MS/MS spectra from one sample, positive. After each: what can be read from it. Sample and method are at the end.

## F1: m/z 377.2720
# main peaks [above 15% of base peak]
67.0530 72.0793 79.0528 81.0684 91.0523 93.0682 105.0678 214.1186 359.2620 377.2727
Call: Not annotated. RT = 319 s

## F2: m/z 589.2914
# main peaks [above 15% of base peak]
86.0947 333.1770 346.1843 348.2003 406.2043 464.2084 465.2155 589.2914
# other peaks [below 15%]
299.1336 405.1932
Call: Best ion formula, uncertain: C33H39N4O6+. What was isolated is the M+2 isotope of that ion. Confidence 0.51. RT = 320 s

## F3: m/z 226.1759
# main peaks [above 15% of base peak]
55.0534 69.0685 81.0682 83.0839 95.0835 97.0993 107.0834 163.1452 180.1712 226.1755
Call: Neutral losses: CH2O2 to 180.1712. RT = 321 s

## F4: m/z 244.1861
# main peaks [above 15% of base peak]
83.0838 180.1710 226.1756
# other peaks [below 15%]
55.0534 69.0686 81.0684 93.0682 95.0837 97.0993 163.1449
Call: Neutral losses: H2O to 226.1756, CH2O2 + H2O to 180.1710. RT = 322 s

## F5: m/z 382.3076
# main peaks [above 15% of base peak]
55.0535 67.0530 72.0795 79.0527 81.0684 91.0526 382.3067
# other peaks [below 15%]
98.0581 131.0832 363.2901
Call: Low-mass fragments fit 55.0535 C4H7+. RT = 334 s

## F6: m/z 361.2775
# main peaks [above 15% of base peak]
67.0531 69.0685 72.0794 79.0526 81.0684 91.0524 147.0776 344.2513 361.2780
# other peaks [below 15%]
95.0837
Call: Neutral losses: NH3 to 344.2513. RT = 343 s

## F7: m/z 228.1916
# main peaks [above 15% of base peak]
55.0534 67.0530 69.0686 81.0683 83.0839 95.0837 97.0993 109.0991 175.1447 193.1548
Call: Neutral losses: H2O + NH3 to 193.1548. RT = 347 s

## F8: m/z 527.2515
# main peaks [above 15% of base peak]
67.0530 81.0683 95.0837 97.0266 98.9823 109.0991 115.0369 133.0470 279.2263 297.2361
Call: Unassigned. RT = 361 s

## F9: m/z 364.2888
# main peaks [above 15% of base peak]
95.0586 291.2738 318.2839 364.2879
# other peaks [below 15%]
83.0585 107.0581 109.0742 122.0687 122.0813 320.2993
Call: Neutral losses: CO2 to 320.2993, CH2O2 to 318.2839. RT = 361 s

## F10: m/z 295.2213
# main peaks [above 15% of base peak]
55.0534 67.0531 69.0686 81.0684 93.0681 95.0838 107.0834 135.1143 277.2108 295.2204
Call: Neutral losses: H2O to 277.2108. RT = 367 s

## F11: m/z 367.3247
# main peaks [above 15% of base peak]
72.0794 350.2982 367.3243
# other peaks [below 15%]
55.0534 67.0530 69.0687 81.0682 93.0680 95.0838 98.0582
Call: Neutral losses: NH3 to 350.2982. Low-mass fragments fit 55.0534 C4H7+. RT = 381 s

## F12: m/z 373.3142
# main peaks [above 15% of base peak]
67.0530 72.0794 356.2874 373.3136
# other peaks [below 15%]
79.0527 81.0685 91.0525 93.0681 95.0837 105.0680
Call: Neutral losses: NH3 to 356.2874. RT = 382 s

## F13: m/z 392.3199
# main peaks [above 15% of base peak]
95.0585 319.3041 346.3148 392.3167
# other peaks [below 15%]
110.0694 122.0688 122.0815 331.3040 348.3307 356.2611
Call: Neutral losses: CH2O2 to 346.3148. RT = 393 s

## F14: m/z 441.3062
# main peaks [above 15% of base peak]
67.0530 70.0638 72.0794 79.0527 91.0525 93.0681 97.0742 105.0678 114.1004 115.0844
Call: Best ion formula, uncertain: C22H41N4O5+. This spectrum alone may not be enough to confirm it. RT = 398 s

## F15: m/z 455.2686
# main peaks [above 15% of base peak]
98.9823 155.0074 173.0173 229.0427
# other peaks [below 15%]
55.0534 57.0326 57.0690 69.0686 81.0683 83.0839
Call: Best ion formula, uncertain: C21H42O8P+. What was isolated is the M+2 isotope of that ion. RT = 402 s

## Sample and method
Organism: Mus musculus
Instrument: Q Exactive
This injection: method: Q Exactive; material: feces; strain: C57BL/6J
Data set: Hyperglycemic Gut Antibiotic Resilience
